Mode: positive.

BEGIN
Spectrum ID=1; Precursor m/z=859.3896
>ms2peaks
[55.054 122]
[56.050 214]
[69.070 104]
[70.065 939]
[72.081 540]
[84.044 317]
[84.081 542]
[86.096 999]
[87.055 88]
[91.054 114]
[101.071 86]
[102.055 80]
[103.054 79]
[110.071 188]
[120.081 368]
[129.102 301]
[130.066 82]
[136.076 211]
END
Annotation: Small ions: 136.076 C8H10NO+, 130.066 C9H8N+, 129.102 C6H13N2O+, 120.081 C8H10N+, 110.071 C5H8N3+, 103.054 C8H7+, 102.055 C4H8NO2+, 101.071 C4H9N2O+, 91.054 C7H7+, 87.055 C3H7N2O+, 86.096 C5H12N+, 84.081 C5H10N+, 84.044 C4H6NO+, 72.081 C4H10N+, 70.065 C4H8N+, 69.070 C5H9+, 56.050 C3H6N+, 55.054 C4H7+. Often a marker: 136.076 (tyrosine immonium), 120.081 (phenylalanine immonium), 110.071 (histidine immonium); isomers are possible. Observed at 5.2 min.

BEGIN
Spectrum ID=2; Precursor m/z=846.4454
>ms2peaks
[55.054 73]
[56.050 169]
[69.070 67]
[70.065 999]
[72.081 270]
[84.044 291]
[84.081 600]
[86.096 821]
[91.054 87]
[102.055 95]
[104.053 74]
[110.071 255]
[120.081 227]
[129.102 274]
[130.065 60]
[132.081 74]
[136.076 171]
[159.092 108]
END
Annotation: Small ions: 159.092 C10H11N2+, 136.076 C8H10NO+, 132.081 C9H10N+, 130.065 C9H8N+, 129.102 C6H13N2O+, 120.081 C8H10N+, 110.071 C5H8N3+, 102.055 C4H8NO2+, 91.054 C7H7+, 86.096 C5H12N+, 84.081 C5H10N+, 84.044 C4H6NO+, 72.081 C4H10N+, 70.065 C4H8N+, 69.070 C5H9+, 56.050 C3H6N+, 55.054 C4H7+. Often a marker: 136.076 (tyrosine immonium), 120.081 (phenylalanine immonium), 110.071 (histidine immonium); isomers are possible. Observed at 5.1 min.

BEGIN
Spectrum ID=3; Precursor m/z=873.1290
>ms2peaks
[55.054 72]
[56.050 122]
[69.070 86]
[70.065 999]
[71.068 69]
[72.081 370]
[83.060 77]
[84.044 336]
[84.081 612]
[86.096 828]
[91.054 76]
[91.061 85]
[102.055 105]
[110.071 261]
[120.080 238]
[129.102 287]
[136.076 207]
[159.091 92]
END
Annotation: Small ions: 159.091 C10H11N2+, 136.076 C8H10NO+, 129.102 C6H13N2O+, 120.080 C8H10N+, 110.071 C5H8N3+, 102.055 C4H8NO2+, 91.054 C7H7+, 86.096 C5H12N+, 84.081 C5H10N+, 84.044 C4H6NO+, 83.060 C4H7N2+, 72.081 C4H10N+, 70.065 C4H8N+, 69.070 C5H9+, 56.050 C3H6N+, 55.054 C4H7+. Often a marker: 136.076 (tyrosine immonium), 120.080 (phenylalanine immonium), 110.071 (histidine immonium); isomers are possible. Observed at 5.2 min.

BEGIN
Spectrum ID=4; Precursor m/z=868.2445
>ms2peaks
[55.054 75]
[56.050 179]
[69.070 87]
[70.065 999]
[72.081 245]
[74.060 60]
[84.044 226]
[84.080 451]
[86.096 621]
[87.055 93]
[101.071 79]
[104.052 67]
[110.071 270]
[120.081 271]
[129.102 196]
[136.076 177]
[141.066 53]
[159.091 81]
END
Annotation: Small ions: 159.091 C10H11N2+, 141.066 C6H9N2O2+, 136.076 C8H10NO+, 129.102 C6H13N2O+, 120.081 C8H10N+, 110.071 C5H8N3+, 101.071 C4H9N2O+, 87.055 C3H7N2O+, 86.096 C5H12N+, 84.080 C5H10N+, 84.044 C4H6NO+, 74.060 C3H8NO+, 72.081 C4H10N+, 70.065 C4H8N+, 69.070 C5H9+, 56.050 C3H6N+, 55.054 C4H7+. Often a marker: 136.076 (tyrosine immonium), 120.081 (phenylalanine immonium), 110.071 (histidine immonium); isomers are possible. Observed at 5.3 min.

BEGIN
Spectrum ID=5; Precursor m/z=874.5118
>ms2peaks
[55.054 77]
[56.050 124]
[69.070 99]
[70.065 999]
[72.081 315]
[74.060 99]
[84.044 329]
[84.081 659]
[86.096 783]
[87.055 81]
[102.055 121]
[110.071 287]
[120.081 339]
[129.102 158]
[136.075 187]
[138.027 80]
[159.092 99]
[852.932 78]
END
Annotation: Small ions: 159.092 C10H11N2+, 136.075 C8H10NO+, 129.102 C6H13N2O+, 120.081 C8H10N+, 110.071 C5H8N3+, 102.055 C4H8NO2+, 87.055 C3H7N2O+, 86.096 C5H12N+, 84.081 C5H10N+, 84.044 C4H6NO+, 74.060 C3H8NO+, 72.081 C4H10N+, 70.065 C4H8N+, 69.070 C5H9+, 56.050 C3H6N+, 55.054 C4H7+. Often a marker: 136.075 (tyrosine immonium), 120.081 (phenylalanine immonium), 110.071 (histidine immonium); isomers are possible. Observed at 5.2 min.

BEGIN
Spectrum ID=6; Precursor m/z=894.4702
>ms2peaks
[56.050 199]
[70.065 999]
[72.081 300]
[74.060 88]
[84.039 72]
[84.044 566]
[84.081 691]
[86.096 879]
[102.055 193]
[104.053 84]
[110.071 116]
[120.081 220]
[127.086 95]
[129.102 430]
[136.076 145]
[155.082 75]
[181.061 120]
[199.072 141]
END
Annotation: Small ions: 136.076 C8H10NO+, 129.102 C6H13N2O+, 127.086 C6H11N2O+, 120.081 C8H10N+, 102.055 C4H8NO2+, 86.096 C5H12N+, 84.081 C5H10N+, 84.044 C4H6NO+, 74.060 C3H8NO+, 72.081 C4H10N+, 70.065 C4H8N+, 56.050 C3H6N+. Often a marker: 120.081 (phenylalanine immonium), 86.096 (leucine or isoleucine immonium), 84.081 (lysine or pipecolate immonium); isomers are possible. Observed at 5.3 min.

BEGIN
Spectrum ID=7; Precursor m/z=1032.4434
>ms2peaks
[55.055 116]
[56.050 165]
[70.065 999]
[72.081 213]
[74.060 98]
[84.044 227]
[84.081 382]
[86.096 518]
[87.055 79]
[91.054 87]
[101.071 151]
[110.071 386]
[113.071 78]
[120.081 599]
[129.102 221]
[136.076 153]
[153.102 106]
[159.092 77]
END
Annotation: Small ions: 159.092 C10H11N2+, 153.102 C8H13N2O+, 136.076 C8H10NO+, 129.102 C6H13N2O+, 120.081 C8H10N+, 113.071 C5H9N2O+, 110.071 C5H8N3+, 101.071 C4H9N2O+, 91.054 C7H7+, 87.055 C3H7N2O+, 86.096 C5H12N+, 84.081 C5H10N+, 84.044 C4H6NO+, 74.060 C3H8NO+, 72.081 C4H10N+, 70.065 C4H8N+, 56.050 C3H6N+, 55.055 C4H7+. Often a marker: 136.076 (tyrosine immonium), 120.081 (phenylalanine immonium), 110.071 (histidine immonium); isomers are possible. Observed at 5.3 min.

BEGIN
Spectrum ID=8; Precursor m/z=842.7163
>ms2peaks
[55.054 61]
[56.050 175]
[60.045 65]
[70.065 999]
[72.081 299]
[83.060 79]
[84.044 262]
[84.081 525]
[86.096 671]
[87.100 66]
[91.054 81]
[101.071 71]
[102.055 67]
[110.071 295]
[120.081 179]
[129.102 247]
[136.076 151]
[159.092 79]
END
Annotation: Small ions: 159.092 C10H11N2+, 136.076 C8H10NO+, 129.102 C6H13N2O+, 120.081 C8H10N+, 110.071 C5H8N3+, 102.055 C4H8NO2+, 101.071 C4H9N2O+, 91.054 C7H7+, 86.096 C5H12N+, 84.081 C5H10N+, 84.044 C4H6NO+, 83.060 C4H7N2+, 72.081 C4H10N+, 70.065 C4H8N+, 60.045 C2H6NO+, 56.050 C3H6N+, 55.054 C4H7+. Often a marker: 136.076 (tyrosine immonium), 120.081 (phenylalanine immonium), 110.071 (histidine immonium); isomers are possible. Observed at 5.2 min.

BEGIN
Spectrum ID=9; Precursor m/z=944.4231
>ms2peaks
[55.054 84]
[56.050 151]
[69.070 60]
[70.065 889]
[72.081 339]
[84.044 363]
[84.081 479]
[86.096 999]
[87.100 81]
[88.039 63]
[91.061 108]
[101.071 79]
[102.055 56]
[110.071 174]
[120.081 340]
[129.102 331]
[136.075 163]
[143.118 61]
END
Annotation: Small ions: 143.118 C7H15N2O+, 136.075 C8H10NO+, 129.102 C6H13N2O+, 120.081 C8H10N+, 110.071 C5H8N3+, 102.055 C4H8NO2+, 101.071 C4H9N2O+, 88.039 C3H6NO2+, 86.096 C5H12N+, 84.081 C5H10N+, 84.044 C4H6NO+, 72.081 C4H10N+, 70.065 C4H8N+, 69.070 C5H9+, 56.050 C3H6N+, 55.054 C4H7+. Often a marker: 136.075 (tyrosine immonium), 120.081 (phenylalanine immonium), 110.071 (histidine immonium); isomers are possible. Observed at 5.1 min.

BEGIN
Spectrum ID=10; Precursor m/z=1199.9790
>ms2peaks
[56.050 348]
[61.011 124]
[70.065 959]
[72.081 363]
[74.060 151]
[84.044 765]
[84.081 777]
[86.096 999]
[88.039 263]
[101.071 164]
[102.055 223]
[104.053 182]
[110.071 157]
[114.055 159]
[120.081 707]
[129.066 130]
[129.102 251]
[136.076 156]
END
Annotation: Small ions: 136.076 C8H10NO+, 129.102 C6H13N2O+, 129.066 C5H9N2O2+, 120.081 C8H10N+, 114.055 C5H8NO2+, 110.071 C5H8N3+, 102.055 C4H8NO2+, 101.071 C4H9N2O+, 88.039 C3H6NO2+, 86.096 C5H12N+, 84.081 C5H10N+, 84.044 C4H6NO+, 74.060 C3H8NO+, 72.081 C4H10N+, 70.065 C4H8N+, 56.050 C3H6N+. Often a marker: 136.076 (tyrosine immonium), 120.081 (phenylalanine immonium), 110.071 (histidine immonium); isomers are possible. Observed at 5.3 min.

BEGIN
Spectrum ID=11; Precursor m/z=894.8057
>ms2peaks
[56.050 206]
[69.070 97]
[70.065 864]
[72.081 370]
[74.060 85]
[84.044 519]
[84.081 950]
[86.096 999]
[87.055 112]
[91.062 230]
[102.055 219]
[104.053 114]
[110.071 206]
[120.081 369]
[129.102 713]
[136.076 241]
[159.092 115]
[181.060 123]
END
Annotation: Small ions: 159.092 C10H11N2+, 136.076 C8H10NO+, 129.102 C6H13N2O+, 120.081 C8H10N+, 102.055 C4H8NO2+, 87.055 C3H7N2O+, 86.096 C5H12N+, 84.081 C5H10N+, 84.044 C4H6NO+, 74.060 C3H8NO+, 72.081 C4H10N+, 70.065 C4H8N+, 69.070 C5H9+, 56.050 C3H6N+. Often a marker: 136.076 (tyrosine immonium), 120.081 (phenylalanine immonium), 86.096 (leucine or isoleucine immonium); isomers are possible. Observed at 5.3 min.

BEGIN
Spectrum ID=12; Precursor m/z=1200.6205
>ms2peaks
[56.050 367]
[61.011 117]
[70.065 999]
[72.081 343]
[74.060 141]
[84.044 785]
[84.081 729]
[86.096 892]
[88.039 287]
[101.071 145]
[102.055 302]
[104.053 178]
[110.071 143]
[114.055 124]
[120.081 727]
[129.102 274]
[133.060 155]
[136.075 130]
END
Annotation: Small ions: 136.075 C8H10NO+, 129.102 C6H13N2O+, 120.081 C8H10N+, 114.055 C5H8NO2+, 110.071 C5H8N3+, 102.055 C4H8NO2+, 101.071 C4H9N2O+, 88.039 C3H6NO2+, 86.096 C5H12N+, 84.081 C5H10N+, 84.044 C4H6NO+, 74.060 C3H8NO+, 72.081 C4H10N+, 70.065 C4H8N+, 56.050 C3H6N+. Often a marker: 120.081 (phenylalanine immonium), 86.096 (leucine or isoleucine immonium), 84.081 (lysine or pipecolate immonium); isomers are possible. Observed at 5.3 min.

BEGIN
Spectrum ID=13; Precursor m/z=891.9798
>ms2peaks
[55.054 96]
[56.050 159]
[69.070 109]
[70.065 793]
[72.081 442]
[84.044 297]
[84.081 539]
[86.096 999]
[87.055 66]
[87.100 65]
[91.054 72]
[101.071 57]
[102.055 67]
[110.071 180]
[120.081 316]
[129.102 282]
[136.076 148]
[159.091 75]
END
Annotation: Small ions: 159.091 C10H11N2+, 136.076 C8H10NO+, 129.102 C6H13N2O+, 120.081 C8H10N+, 110.071 C5H8N3+, 102.055 C4H8NO2+, 101.071 C4H9N2O+, 91.054 C7H7+, 87.055 C3H7N2O+, 86.096 C5H12N+, 84.081 C5H10N+, 84.044 C4H6NO+, 72.081 C4H10N+, 70.065 C4H8N+, 69.070 C5H9+, 56.050 C3H6N+, 55.054 C4H7+. Often a marker: 120.081 (phenylalanine immonium), 110.071 (histidine immonium), 86.096 (leucine or isoleucine immonium); isomers are possible. Observed at 5.2 min.

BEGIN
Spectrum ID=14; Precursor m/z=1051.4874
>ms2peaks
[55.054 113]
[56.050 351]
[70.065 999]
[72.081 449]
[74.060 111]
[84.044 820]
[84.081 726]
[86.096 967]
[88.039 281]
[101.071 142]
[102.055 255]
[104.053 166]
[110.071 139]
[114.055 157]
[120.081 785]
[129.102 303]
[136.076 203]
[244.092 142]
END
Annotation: Small ions: 136.076 C8H10NO+, 129.102 C6H13N2O+, 120.081 C8H10N+, 114.055 C5H8NO2+, 110.071 C5H8N3+, 102.055 C4H8NO2+, 101.071 C4H9N2O+, 88.039 C3H6NO2+, 86.096 C5H12N+, 84.081 C5H10N+, 84.044 C4H6NO+, 74.060 C3H8NO+, 72.081 C4H10N+, 70.065 C4H8N+, 56.050 C3H6N+, 55.054 C4H7+. Often a marker: 136.076 (tyrosine immonium), 120.081 (phenylalanine immonium), 86.096 (leucine or isoleucine immonium); isomers are possible. Observed at 5.2 min.

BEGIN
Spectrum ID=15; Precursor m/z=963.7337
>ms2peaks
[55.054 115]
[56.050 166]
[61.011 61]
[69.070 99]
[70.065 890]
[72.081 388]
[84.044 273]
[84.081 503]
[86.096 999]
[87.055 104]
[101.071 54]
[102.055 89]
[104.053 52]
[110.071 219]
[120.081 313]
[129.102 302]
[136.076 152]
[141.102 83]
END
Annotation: Small ions: 141.102 C7H13N2O+, 136.076 C8H10NO+, 129.102 C6H13N2O+, 120.081 C8H10N+, 110.071 C5H8N3+, 102.055 C4H8NO2+, 101.071 C4H9N2O+, 87.055 C3H7N2O+, 86.096 C5H12N+, 84.081 C5H10N+, 84.044 C4H6NO+, 72.081 C4H10N+, 70.065 C4H8N+, 69.070 C5H9+, 56.050 C3H6N+, 55.054 C4H7+. Often a marker: 136.076 (tyrosine immonium), 120.081 (phenylalanine immonium), 110.071 (histidine immonium); isomers are possible. Observed at 5.1 min.

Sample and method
Species: Mus musculus
Mass spectrometer: Q Exactive
Extract: 70% methanol
Genotype: wild type
Material: feces
Dataset: BAAT knockout mouse metabolome
